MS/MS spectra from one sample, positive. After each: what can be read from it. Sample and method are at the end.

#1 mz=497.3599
89.0597;322
465.3337;365 = C29H46NaO3+
479.3463;207
497.3596;999 = precursor
Call: Ion formula probably C30H50NaO4+. This scan alone may not settle the call.

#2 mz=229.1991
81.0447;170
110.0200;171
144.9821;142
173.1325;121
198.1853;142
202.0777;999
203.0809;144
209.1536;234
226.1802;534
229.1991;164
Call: Composition C13H26NO2+; not identified further. The selected precursor is its M+1 isotope peak.

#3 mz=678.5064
202.0777;999
203.0808;135
580.3968;48 = C29H59NO8P+
664.4908;96 = C35H71NO8P+
678.5065;315 = precursor
Call: Ion C36H73NO8P+, likely [M+H]+ of C36H72NO8P; structure open. Class: Glycerophospholipids. This scan alone may not settle the call.

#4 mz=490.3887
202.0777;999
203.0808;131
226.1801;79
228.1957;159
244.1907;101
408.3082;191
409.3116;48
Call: Ion formula probably C30H52NO4+. Another ion of the same compound would help confirm this.

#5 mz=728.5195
81.0699;56 = C6H9+
86.0964;330 = C5H12N+
95.0854;91 = C7H11+
146.9818;357 = C2H5NaO4P+
523.4711;72
545.4539;259 = C33H62NaO4+
669.4464;566 = C35H67NaO8P+
728.5172;999 = precursor
Call: Ion C38H76NNaO8P+, likely [M+Na]+ of C38H76NO8P; structure open. Class: Glycerophospholipids.

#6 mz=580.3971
481.3652;105 = C25H54O6P+
482.3679;35
580.3971;999 = precursor
Call: Composition C29H59NO8P+; not identified further. Class: Glycerophospholipids. This scan alone may not settle the call.

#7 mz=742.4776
162.9557;104 = C2H5KO4P+
601.5341;142
683.4045;303 = C35H65KO8P+
742.4754;999 = precursor
Call: Probably PC 30:1, C38H74NO8P, as [M+K]+. Another ion of the same compound would help confirm this.

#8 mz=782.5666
86.0964;64 = C5H12N+
86.9527;49
95.0855;15 = C7H11+
146.9818;143 = C2H5NaO4P+
577.5189;22 = C37H69O4+
599.5016;97
723.4932;191 = C39H73NaO8P+
782.5667;999 = precursor
Call: Probably PC 34:1, C42H82NO8P, as [M+Na]+.

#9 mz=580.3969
71.0855;101 = C5H11+
95.0855;131 = C7H11+
439.3780;999 = C27H51O4+
Call: Composition C29H59NO8P+; not identified further. Class: Glycerophospholipids.

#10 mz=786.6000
86.0964;87 = C5H12N+
184.0734;999 = C5H15NO4P+
786.6013;798 = precursor
Call: Composition C44H85NO8P+; not identified further. Class: Glycerophospholipids.

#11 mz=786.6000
86.0964;89 = C5H12N+
184.0734;999 = C5H15NO4P+
786.6015;720 = precursor
Call: Composition C44H85NO8P+; not identified further. Class: Glycerophospholipids.

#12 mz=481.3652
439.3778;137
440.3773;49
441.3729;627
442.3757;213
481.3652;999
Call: Composition C25H54O6P+; not identified further. Possibly formed in the source.

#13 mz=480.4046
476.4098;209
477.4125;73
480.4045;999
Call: Composition C29H54NO4+; not identified further. This scan alone may not settle the call.

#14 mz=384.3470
338.3418;572 = C22H44NO+
339.3451;130
384.3471;999 = precursor
Call: Ion C23H46NO3+, likely [M+H]+ of C23H45NO3; structure open.
Candidates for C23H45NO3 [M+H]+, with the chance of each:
- 2-amino-8-oxotricosanoic acid, CCCCCCCCCCCCCCCC(=O)CCCCCC(N)C(=O)O, p=0.14
- 23-amino-23-oxotricosanoic acid, NC(=O)CCCCCCCCCCCCCCCCCCCCCC(=O)O, p=0.06
- other, p=0.80

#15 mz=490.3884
81.0698;225 = C6H9+
95.0855;175 = C7H11+
490.3878;999 = precursor
Call: Ion formula probably C30H52NO4+. Another ion of the same compound would help confirm this.

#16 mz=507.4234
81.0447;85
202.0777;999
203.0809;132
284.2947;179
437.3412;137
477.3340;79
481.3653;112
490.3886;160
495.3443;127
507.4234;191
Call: Ion formula probably C31H56NO4+. The selected precursor is its M+1 isotope peak.

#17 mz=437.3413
149.0963;225 = C10H13O+
419.3307;137 = C30H43O+
437.3440;999 = precursor
Call: Composition C30H45O2+; not identified further.

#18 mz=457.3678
97.0648;488 = C6H9O+
439.3974;390
457.3655;999 = precursor
Call: Ion C30H49O3+, likely [M+H]+ of C30H48O3; structure open. This scan alone may not settle the call.

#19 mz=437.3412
81.0698;556 = C6H9+
149.0962;560 = C10H13O+
437.3419;999 = precursor
Call: Ion formula probably C30H45O2+.

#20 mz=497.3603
381.2764;89 = C24H38NaO2+
439.3182;65 = C27H44NaO3+
497.3594;999 = precursor
Call: Ion formula probably C30H50NaO4+. This scan alone may not settle the call.

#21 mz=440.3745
138.0915;664 = C8H12NO+
422.3626;999 = C26H48NO3+
440.3744;363 = precursor
Call: Ion formula probably C26H50NO4+.

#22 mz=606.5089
283.2631;115 = C18H35O2+
588.4985;384 = C37H66NO4+
589.5016;165
590.5023;36
602.5505;236
603.5536;77
606.5090;999 = precursor
Call: Ion formula probably C37H68NO5+.

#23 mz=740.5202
81.0698;71 = C6H9+
86.0964;429 = C5H12N+
95.0856;92 = C7H11+
120.9659;68
146.9818;154 = C2H5NaO4P+
164.0086;94 = C2H8NNaO4P+
557.4173;935
681.4099;999
682.4131;60
697.4781;57 = C37H71NaO8P+
Call: Ion formula probably C39H76NNaO8P+.

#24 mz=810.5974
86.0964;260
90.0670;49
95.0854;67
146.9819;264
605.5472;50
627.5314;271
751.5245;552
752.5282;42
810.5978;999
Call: Mass differences fit C3H9N to 751.5245. Low-mass fragments fit 95.0854 C7H11+, 86.0964 C5H12N+. Often a marker: 86.0964 (leucine or isoleucine immonium); isomers are possible. No formula scored well. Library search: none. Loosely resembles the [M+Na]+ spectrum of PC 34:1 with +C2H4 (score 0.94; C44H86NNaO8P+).

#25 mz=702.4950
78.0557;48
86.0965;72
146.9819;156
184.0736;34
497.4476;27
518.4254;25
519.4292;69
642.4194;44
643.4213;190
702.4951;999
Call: Ion formula probably C36H72NNaO8P+. The selected precursor is its M+2 isotope peak.

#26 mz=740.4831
81.0699;178 = C6H9+
86.0965;447 = C5H12N+
95.0855;248 = C7H11+
120.9661;518
146.9818;143 = C2H5NaO4P+
164.0085;654 = C2H8NNaO4P+
557.4178;999
599.5010;369 = C37H68NaO4+
681.4101;986 = C35H63NaO9P+
697.4774;547 = C37H71NaO8P+
Call: A weak lead: PC 30:2;O, C38H72NO9P, [M+Na]+.

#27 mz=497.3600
381.2757;221 = C24H38NaO2+
439.3185;258 = C27H44NaO3+
497.3606;999 = precursor
Call: Ion formula probably C30H50NaO4+. This scan alone may not settle the call.

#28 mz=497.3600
329.2086;157 = C19H30NaO3+
479.3496;205 = C30H48NaO3+
497.3594;999 = precursor
Call: Ion formula probably C30H50NaO4+.

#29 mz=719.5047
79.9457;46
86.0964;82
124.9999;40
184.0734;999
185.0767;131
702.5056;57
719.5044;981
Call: Probably PS 32:0, C38H74NO10P, as [M+H-H2O]+. The selected precursor is its M+1 isotope peak.

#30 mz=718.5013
81.0698;85 = C6H9+
83.0856;52 = C6H11+
86.0964;252 = C5H12N+
95.0855;99 = C7H11+
124.9999;171 = C2H6O4P+
184.0734;796 = C5H15NO4P+
577.5190;999 = C37H69O4+
578.5222;63
718.5014;171 = precursor
Call: Ion C38H73NO9P+, likely [M+H-H2O]+ of C38H74NO10P; structure open. Class: Glycerophospholipids.

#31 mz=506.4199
59.0492;792 = C3H7O+
204.1383;715 = C13H18NO+
488.4098;999 = C31H54NO3+
Call: Ion formula probably C31H56NO4+.

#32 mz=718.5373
549.4874;118 = C35H65O4+
577.5188;999 = C37H69O4+
718.5403;369 = precursor
Call: Composition C39H77NO8P+; not identified further. Class: Glycerophospholipids. This scan alone may not settle the call.

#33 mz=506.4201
159.1169;90 = C12H15+
204.1384;294 = C13H18NO+
488.4099;999 = C31H54NO3+
Call: Ion formula probably C31H56NO4+.

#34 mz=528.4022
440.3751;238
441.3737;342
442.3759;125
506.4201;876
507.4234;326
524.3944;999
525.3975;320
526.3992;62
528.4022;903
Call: Ion formula probably C31H55NNaO4+. Another ion of the same compound would help confirm this. Some main peaks are unassigned, so the spectrum may be mixed.
